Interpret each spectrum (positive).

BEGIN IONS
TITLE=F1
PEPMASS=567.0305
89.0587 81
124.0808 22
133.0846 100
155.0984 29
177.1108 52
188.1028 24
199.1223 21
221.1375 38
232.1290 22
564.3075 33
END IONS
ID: Fragments with one fitting formula: 89.0587 C4H9O2+. Retention time: 231 s.

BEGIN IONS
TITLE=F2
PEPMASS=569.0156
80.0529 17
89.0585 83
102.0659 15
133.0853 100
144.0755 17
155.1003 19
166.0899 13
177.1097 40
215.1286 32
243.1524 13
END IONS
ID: Fragments with one fitting formula: 144.0755 C5H10N3O2+, 89.0585 C4H9O2+. Retention time: 231 s.

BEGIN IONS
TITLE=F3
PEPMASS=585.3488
89.0590 44 C4H9O2+
133.0855 64 C6H13O3+
144.0752 13
177.1099 26
215.1275 100 C11H19O4+
216.1324 19
221.1390 23 C10H21O5+
347.2079 12 C17H31O7+
567.3353 26 C27H51O12+ (H2O lost)
585.3406 13 precursor
END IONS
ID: Likely formula C27H52O13 ([M+H]+, ion C27H53O13+). Estimated probability 0.77. Retention time: 231 s.
Candidates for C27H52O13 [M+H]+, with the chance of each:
  O=C(O)CCCCCCCC(=O)OCCOCCOCCOCCOCCOCCOCCOCCOCCO (in silico), p=10%
  C#CCOCCOCCOCCOCCOCCOCCOCCOCCOCCOCCOCCOCCO, p=6%
  none of these, p=84%

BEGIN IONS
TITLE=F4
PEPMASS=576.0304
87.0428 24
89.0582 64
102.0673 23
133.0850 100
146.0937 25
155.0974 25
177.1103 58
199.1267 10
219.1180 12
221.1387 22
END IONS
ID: Fragments with one fitting formula: 87.0428 C4H7O2+. Retention time: 233 s.

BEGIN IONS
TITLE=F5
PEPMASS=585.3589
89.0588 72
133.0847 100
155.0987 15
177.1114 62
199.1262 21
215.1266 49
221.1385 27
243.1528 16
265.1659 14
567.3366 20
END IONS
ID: Fragments with one fitting formula: 89.0588 C4H9O2+. Retention time: 233 s.

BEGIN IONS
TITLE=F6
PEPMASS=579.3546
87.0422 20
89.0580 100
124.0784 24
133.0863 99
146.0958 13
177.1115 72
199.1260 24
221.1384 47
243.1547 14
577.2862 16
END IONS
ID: Ion formula probably C32H51O9+. This scan alone may not settle the call. Estimated probability 0.86. Retention time: 233 s.

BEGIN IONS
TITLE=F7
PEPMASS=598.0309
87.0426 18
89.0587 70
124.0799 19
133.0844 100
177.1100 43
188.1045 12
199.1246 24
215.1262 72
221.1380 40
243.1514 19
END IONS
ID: Fragments with one fitting formula: 89.0587 C4H9O2+. Retention time: 233 s.

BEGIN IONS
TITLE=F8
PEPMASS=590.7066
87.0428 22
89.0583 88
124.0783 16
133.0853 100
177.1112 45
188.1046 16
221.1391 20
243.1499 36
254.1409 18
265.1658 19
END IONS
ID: No annotation. Retention time: 233 s.

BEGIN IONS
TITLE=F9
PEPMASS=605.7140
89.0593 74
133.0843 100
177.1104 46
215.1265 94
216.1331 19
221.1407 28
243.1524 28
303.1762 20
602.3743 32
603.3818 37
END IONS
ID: Fragments with one fitting formula: 89.0593 C4H9O2+. Retention time: 234 s.

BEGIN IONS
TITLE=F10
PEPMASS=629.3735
89.0587 57 C4H9O2+
117.0913 15 C6H13O2+
133.0840 73
177.1123 27
215.1261 100 C11H19O4+
259.1560 17
303.1770 28
611.3649 39 C29H55O13+ (H2O lost)
627.7199 14
629.3702 22 precursor
END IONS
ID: Ion formula probably C29H57O14+. This scan alone may not settle the call. Estimated probability 0.82. Retention time: 235 s.
Candidates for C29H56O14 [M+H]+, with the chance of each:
  C#CCOCCOCCOCCOCCOCCOCCOCCOCCOCCOCCOCCOCCOCCO, p=28%
  none of these, p=72%

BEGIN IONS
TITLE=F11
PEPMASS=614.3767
80.0534 21
87.0426 31
89.0586 94 C4H9O2+
102.0668 21
124.0830 21
133.0849 100 C6H13O3+
166.0911 20
177.1115 75
215.1268 54 C11H19O4+
243.1520 33
END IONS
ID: Ion formula probably C28H56NO13+. This scan alone may not settle the call. Estimated probability 0.81. Retention time: 235 s.

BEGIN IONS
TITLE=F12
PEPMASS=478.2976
87.0418 8
89.0588 31
133.0836 23
225.1182 8
380.3294 95 C27H42N+ (H2O4S lost)
381.3370 41 C27H43N+•
398.3408 24 C27H44NO+ (SO3 lost)
400.3507 10
441.2621 8
478.2970 100 precursor
END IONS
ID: Ion formula probably C27H44NO4S+. This scan alone may not settle the call. Estimated probability 0.87. Retention time: 235 s.

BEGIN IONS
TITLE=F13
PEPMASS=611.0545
89.0584 87
124.0792 16
133.0850 100
155.0993 21 C5H13F2N2O+
177.1111 62
180.0991 19 C8H13F3N+
199.1269 18 C10H19N2S+
221.1336 15
265.1601 17
303.1655 12
END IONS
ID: Ion formula probably C25H23BrF3N4O4S+. This scan alone may not settle the call. Estimated probability 0.79. Retention time: 235 s.
Candidates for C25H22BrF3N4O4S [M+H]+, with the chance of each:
  Saprisartan, CCc1nc(C2CC2)c(C(N)=O)n1Cc1ccc2oc(-c3ccccc3NS(=O)(=O)C(F)(F)F)c(Br)c2c1, p=18%
  none of these, p=82%

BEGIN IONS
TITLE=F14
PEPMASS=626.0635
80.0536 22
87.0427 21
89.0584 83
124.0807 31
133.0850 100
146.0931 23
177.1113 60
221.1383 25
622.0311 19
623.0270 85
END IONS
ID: No confident match or formula. Retention time: 236 s.

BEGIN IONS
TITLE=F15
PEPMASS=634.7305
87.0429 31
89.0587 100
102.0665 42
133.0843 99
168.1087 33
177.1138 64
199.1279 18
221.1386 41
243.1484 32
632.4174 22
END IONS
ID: Fragments with one fitting formula: 89.0587 C4H9O2+, 87.0429 C4H7O2+. Retention time: 237 s.

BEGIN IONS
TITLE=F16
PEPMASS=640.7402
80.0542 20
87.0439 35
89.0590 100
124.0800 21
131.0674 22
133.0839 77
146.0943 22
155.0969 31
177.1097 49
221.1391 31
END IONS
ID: Fragments with one fitting formula: 89.0590 C4H9O2+, 87.0439 C4H7O2+. Retention time: 237 s.

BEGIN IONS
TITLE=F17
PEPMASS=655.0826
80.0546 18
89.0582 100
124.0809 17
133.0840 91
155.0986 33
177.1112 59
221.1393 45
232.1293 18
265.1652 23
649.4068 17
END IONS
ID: No confident match or formula. Retention time: 238 s.

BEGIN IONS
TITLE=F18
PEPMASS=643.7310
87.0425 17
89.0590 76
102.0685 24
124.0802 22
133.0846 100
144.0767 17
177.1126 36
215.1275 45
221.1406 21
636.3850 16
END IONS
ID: Fragments with one fitting formula: 89.0590 C4H9O2+. Retention time: 238 s.

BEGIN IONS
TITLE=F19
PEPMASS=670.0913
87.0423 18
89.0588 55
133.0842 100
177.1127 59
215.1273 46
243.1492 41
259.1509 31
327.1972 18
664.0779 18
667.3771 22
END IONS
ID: Fragments with one fitting formula: 89.0588 C4H9O2+. Retention time: 238 s.

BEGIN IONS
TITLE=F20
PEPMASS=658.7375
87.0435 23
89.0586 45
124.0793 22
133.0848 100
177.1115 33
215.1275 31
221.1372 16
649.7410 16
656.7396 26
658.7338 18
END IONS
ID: Fragments with one fitting formula: 89.0586 C4H9O2+, 87.0435 C4H7O2+. Retention time: 238 s.

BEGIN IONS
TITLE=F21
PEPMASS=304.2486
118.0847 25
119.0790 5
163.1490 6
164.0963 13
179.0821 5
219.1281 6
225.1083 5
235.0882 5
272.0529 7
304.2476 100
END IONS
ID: Ion formula probably C16H34NO4+. This scan alone may not settle the call. Retention time: 239 s.

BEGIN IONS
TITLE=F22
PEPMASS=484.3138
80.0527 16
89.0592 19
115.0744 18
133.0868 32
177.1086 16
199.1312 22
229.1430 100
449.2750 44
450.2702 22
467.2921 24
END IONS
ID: Precursor loses H2O + NH3 to 449.2750. Fragments with one fitting formula: 89.0592 C4H9O2+. Retention time: 239 s.

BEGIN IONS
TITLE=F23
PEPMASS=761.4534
89.0588 26 C4H9O2+
133.0844 20
177.1017 13
215.1280 100 C11H19O4+
259.1515 24
303.1805 21 C15H27O6+
347.2041 18 C17H31O7+
743.4426 27 C35H67O16+ (H2O lost)
744.4434 15
761.4510 38 precursor
END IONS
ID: Likely formula C35H68O17 ([M+H]+, ion C35H69O17+). This scan alone may not settle the call. Estimated probability 0.87. Retention time: 241 s.
Candidates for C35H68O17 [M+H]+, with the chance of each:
  O=C(O)CCCCCCCC(=O)OCCOCCOCCOCCOCCOCCOCCOCCOCCOCCOCCOCCOCCO (in silico), p=15%
  none of these, p=85%

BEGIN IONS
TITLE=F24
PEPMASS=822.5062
89.0594 7 C4H9O2+
133.0843 10
215.1274 85 C11H19O4+
216.1308 10
259.1500 12
303.1813 11 C15H27O6+
347.2063 7 C17H31O7+
805.4829 8
806.4965 6
822.5046 100 precursor
END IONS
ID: Likely formula C37H72O18 ([M+NH4]+, ion C37H76NO18+). Estimated probability 0.89. Retention time: 242 s.
Candidates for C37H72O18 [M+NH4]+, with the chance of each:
  O=C(O)CCCCCCCC(=O)OCCOCCOCCOCCOCCOCCOCCOCCOCCOCCOCCOCCOCCOCCO (in silico), p=19%
  none of these, p=81%

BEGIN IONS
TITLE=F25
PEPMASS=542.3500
87.0443 13 C4H7O2+
89.0589 37 C4H9O2+
102.0659 22
124.0795 12
133.0851 41 C6H13O3+
177.1118 24
199.1317 100 C11H19O3+
200.1356 16
221.1392 15 C10H21O5+
542.3552 36 precursor
END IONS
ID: Ion formula probably C25H52NO11+. Estimated probability 0.70. Retention time: 242 s.

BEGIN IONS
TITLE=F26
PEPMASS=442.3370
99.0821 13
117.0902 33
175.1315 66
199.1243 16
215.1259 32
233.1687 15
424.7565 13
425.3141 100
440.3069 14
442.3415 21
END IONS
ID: Ion formula probably C21H48NO8+. This scan alone may not settle the call. Retention time: 243 s.

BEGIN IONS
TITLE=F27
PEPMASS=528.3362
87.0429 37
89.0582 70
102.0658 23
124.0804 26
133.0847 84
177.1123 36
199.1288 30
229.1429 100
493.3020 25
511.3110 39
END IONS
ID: Ion formula probably C24H50NO11+. This scan alone may not settle the call. Retention time: 243 s.

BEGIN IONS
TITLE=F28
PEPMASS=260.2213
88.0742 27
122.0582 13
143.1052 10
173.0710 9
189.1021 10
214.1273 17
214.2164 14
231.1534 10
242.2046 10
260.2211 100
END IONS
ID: Likely formula C14H29NO3 ([M+H]+, ion C14H30NO3+). Retention time: 243 s.

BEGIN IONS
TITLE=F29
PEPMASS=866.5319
125.0961 7 C8H13O+
133.0845 13
177.1133 9
215.1280 100 C11H19O4+
216.1314 9
259.1539 22 C13H23O5+
303.1836 18 C18H25NO3+•
347.2018 9 C24H27O2+
767.4843 6
866.5319 72 precursor
END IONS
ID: Likely formula C39H76O19 ([M+NH4]+, ion C39H80NO19+). Estimated probability 0.88. Retention time: 244 s.
Candidates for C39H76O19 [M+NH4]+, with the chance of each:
  O=C(O)CCCCCCCC(=O)OCCOCCOCCOCCOCCOCCOCCOCCOCCOCCOCCOCCOCCOCCOCCO (in silico), p=20%
  none of these, p=80%

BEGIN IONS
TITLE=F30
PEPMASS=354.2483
121.0647 12 C8H9O+
143.1060 100 C8H15O2+
144.1066 9
161.0923 9
173.0976 10
239.1436 8
265.1558 10
311.1983 14
337.2189 15
339.1928 17
END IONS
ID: Likely formula C16H32O7 ([M+NH4]+, ion C16H36NO7+). This scan alone may not settle the call. Estimated probability 0.91. Retention time: 245 s.
Candidates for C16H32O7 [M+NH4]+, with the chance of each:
  CCCCCC(=O)OCCOCCOCCOCCOCCO, p=11%
  none of these, p=89%

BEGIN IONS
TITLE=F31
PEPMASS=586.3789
89.0587 12 C4H9O2+
124.0806 8
133.0854 17 C6H13O3+
177.1086 8
199.1317 100 C11H19O3+
200.1373 7
243.1496 6
464.2219 5
551.3376 18
586.3788 52 precursor
END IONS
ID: Likely formula C27H52O12 ([M+NH4]+, ion C27H56NO12+). This scan alone may not settle the call. Estimated probability 0.74. Retention time: 247 s.

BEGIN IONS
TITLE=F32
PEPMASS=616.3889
89.0593 45 C4H9O2+
124.0795 25
133.0849 55 C6H13O3+
177.1101 30
180.1016 60 C10H14NO2+
221.1394 23 C13H19NO2+•
229.1427 100 C12H21O4+
305.1846 23
599.3619 29 C28H55O13+ (NH3 lost)
616.3901 96 precursor
END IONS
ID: Ion formula probably C28H58NO13+. This scan alone may not settle the call. Estimated probability 0.79. Retention time: 247 s.

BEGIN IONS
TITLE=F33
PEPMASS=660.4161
89.0582 11
133.0848 17 C6H13O3+
229.1439 82 C12H21O4+
273.1684 10 C14H25O5+
317.1925 8
361.2207 8 C18H33O7+
625.3839 11
643.3931 12
644.3936 10
660.4158 100 precursor
END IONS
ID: Ion formula probably C30H62NO14+. Estimated probability 0.63. Retention time: 248 s.

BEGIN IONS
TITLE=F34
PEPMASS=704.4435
89.0599 9 C4H9O2+
121.1002 9 C9H13+
133.0844 20
229.1423 100 C12H21O4+
230.1458 6
255.1620 9
273.1680 11 C14H25O5+
317.1971 12
687.4208 10
704.4424 65 precursor
END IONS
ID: Likely formula C32H62O15 ([M+NH4]+, ion C32H66NO15+). Estimated probability 0.88. Retention time: 249 s.
Candidates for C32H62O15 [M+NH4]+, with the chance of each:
  O=C(O)CCCCCCCCC(=O)OCCOCCOCCOCCOCCOCCOCCOCCOCCOCCOCCO (in silico), p=12%
  O=C(CCCCCCCCC(=O)OCCOCCOCCOCCOCCOCCO)OCCOCCOCCOCCOCCO (in silico), p=4%
  none of these, p=84%

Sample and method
Sample origin: Homo sapiens
Instrument: maXis
Study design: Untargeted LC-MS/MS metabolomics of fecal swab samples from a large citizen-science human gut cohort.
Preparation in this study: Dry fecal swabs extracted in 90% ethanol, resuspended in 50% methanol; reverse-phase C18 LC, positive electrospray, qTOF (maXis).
Material: feces
Extract: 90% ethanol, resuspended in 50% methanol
Clinical group: unhealthy (not otherwise specified)
Project: AmericanGut3K dataset
Keywords: Fecal
